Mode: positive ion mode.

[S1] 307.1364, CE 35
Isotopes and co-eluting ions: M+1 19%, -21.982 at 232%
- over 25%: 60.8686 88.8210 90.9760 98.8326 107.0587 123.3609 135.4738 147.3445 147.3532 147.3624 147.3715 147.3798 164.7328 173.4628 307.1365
The ion is C12H20N4NaO4+. This ion alone may not settle the call. Much of the strong signal is not assigned to this ion. Retention 630 s.

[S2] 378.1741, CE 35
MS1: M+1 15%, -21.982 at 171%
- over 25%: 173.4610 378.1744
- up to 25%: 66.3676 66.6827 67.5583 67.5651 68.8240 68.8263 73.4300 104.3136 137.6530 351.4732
The ion is C15H25N5NaO5+. This ion alone may not settle the call. Retention 630 s.

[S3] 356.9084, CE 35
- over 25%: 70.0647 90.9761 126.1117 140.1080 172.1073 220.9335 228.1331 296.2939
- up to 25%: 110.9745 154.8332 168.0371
Formula: undetermined. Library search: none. Retention 630 s.

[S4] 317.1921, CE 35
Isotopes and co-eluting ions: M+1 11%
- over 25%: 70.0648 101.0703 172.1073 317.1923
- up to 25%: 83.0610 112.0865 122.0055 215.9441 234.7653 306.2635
Ion C12H25N6O4+, likely [M+H]+ of C12H24N6O4; structure open. This scan alone may not settle the call. Retention 631 s.
Assigned peaks: 70.0648 = C4H8N+; 101.0703 = C4H9N2O+; 112.0865 = C5H10N3+; 172.1073 = C7H14N3O2+; 317.1923 = C12H25N6O4+ (precursor)

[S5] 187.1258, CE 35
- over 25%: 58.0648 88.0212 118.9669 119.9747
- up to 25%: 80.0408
The ion is C9H19N2S+. This scan alone may not settle the call. Much of the strong signal is not assigned to this ion. The spectrum may be mixed. Retention 633 s.

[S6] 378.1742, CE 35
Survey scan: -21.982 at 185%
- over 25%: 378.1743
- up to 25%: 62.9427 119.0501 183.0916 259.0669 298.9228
The ion is C15H25N5NaO5+. This ion alone may not settle the call. Retention 633 s.

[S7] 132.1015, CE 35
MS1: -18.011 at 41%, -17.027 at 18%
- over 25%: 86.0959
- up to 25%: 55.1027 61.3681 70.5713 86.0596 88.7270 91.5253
Ion C6H14NO2+, likely [M+H]+ of C6H13NO2; structure open. Retention 634 s.
Assigned peaks: 86.0596 = C4H8NO+ (loss of C2H6O); 86.0959 = C5H12N+ (loss of CH2O2)
Candidates for C6H13NO2 [M+H]+, with the chance of each: Leucine, CC(C)CC(N)C(=O)O, p=0.49; Isoleucine, CCC(C)C(N)C(=O)O, p=0.06; none of these, p=0.45

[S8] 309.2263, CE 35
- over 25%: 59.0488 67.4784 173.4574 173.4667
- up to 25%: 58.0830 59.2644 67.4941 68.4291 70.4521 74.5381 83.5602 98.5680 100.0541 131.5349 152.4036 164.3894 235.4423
Best ion formula, uncertain: C15H33O6+. This scan alone may not settle the call. Much of the strong signal is not assigned to this ion. Retention 634 s.

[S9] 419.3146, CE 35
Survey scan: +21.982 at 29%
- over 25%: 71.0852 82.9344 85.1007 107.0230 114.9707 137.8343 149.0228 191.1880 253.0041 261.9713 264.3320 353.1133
The ion is C26H43O4+. This scan alone may not settle the call. Much of the strong signal is not assigned to this ion. Retention 635 s.

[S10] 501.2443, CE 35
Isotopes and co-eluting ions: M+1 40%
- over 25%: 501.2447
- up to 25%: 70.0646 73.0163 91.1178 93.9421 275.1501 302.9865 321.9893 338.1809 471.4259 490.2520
[M+H]+ of C24H32N6O6; a weak lead is Arg-Tyr-Tyr, NC(N)=NCCCC(N)C(=O)NC(Cc1ccc(O)cc1)C(=O)NC(Cc1ccc(O)cc1)C(=O)O or something close to it. This scan alone may not settle the call. Retention 636 s.
Assigned peaks: 70.0646 = C4H8N+; 275.1501 = C16H21NO3+•; 338.1809 = C15H24N5O4+; 501.2447 = C24H33N6O6+ (precursor)
Candidates for C24H32N6O6 [M+H]+, with the chance of each: Arg-Tyr-Tyr, NC(N)=NCCCC(N)C(=O)NC(Cc1ccc(O)cc1)C(=O)NC(Cc1ccc(O)cc1)C(=O)O, p=0.66; Tyr-Arg-Tyr, NC(N)=NCCCC(NC(=O)C(N)Cc1ccc(O)cc1)C(=O)NC(Cc1ccc(O)cc1)C(=O)O, p=0.05; none of these, p=0.29

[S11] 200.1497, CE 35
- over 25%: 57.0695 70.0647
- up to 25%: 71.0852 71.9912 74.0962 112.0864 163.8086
Formula: undetermined. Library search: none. The spectrum may be mixed. Retention 637 s.

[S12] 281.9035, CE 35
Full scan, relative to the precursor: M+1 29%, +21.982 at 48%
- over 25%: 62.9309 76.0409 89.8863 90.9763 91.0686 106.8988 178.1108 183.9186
Reads as inorganic or metal-containing ion. Retention 637 s.

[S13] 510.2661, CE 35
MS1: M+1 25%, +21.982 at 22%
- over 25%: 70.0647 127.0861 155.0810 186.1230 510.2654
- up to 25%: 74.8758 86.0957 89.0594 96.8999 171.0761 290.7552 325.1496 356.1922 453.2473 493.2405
Best ion formula, uncertain: C22H36N7O7+. Retention 638 s.
Assigned peaks: 70.0647 = C4H8N+; 86.0957 = C5H12N+; 89.0594 = C4H9O2+; 127.0861 = C6H11N2O+; 155.0810 = C7H11N2O2+; 171.0761 = C7H11N2O3+; 186.1230 = C8H16N3O2+; 325.1496 = C14H21N4O5+; 356.1922 = C17H28N2O6+•; 510.2654 = C22H36N7O7+ (precursor)
Candidates for C22H35N7O7 [M+H]+, with the chance of each: CC(NC(=O)C1CCCN1C(=O)CNC(=O)C1CC(O)CN1C(=O)C1CCCN1C(=O)CN)C(N)=O (in silico), p=0.13; none of these, p=0.87

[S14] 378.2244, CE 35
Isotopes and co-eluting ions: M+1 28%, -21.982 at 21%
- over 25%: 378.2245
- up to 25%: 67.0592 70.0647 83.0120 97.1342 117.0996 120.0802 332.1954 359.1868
Ion C17H28N7O3+, likely [M+H]+ of C17H27N7O3; structure open. This scan alone may not settle the call. Retention 638 s.
Assigned peaks: 70.0647 = C4H8N+; 83.0120 = C4H3O2+; 120.0802 = C8H10N+; 378.2245 = C17H28N7O3+ (precursor)
Candidates for C17H27N7O3 [M+H]+, with the chance of each: N=C(N)NCCCC(N)C(=O)NCC(=O)NC(Cc1ccccc1)C(N)=O (in silico), p=0.11; none of these, p=0.89

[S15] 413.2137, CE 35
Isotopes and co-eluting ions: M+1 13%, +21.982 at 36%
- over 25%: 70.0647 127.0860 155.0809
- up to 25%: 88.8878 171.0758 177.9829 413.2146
Best ion formula, uncertain: C17H29N6O6+. This scan alone may not settle the call. Retention 639 s.
Assigned peaks: 70.0647 = C4H8N+; 127.0860 = C6H11N2O+; 155.0809 = C7H11N2O2+; 171.0758 = C7H11N2O3+; 413.2146 = C17H29N6O6+ (precursor)
Candidates for C17H28N6O6 [M+H]+, with the chance of each: CC(=O)NCC(=O)NC(C)C(=O)NC(CCC(N)=O)C(=O)N1CCCC1C(N)=O (in silico), p=0.10; CC(=O)NC(CCC(N)=O)C(=O)N1CCCC1C(=O)NC(CCC(N)=O)C(N)=O (in silico), p=0.03; none of these, p=0.87

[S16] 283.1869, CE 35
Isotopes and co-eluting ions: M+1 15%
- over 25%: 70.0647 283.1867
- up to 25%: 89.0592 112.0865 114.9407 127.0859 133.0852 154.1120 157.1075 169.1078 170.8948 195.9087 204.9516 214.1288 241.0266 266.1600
Ion C12H23N6O2+, likely [M+H]+ of C12H22N6O2; structure open. Retention 640 s.
Assigned peaks: 70.0647 = C4H8N+; 112.0865 = C5H10N3+; 127.0859 = C6H11N2O+; 157.1075 = C6H13N4O+; 169.1078 = C7H13N4O+; 214.1288 = C8H16N5O2+ (loss of C4H7N); 266.1600 = C12H20N5O2+ (loss of NH3); 283.1867 = C12H23N6O2+ (precursor)

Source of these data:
Source: Homo sapiens
Instrument: Obitrap ID-X Tribrid
Time: 2-10 days (fresh, pre-placement)
Decomposition stage: Fresh
Clinical group: deceased body donor
Material: tibial bone
Method: HILIC, positive ESI, metabolomics
Title: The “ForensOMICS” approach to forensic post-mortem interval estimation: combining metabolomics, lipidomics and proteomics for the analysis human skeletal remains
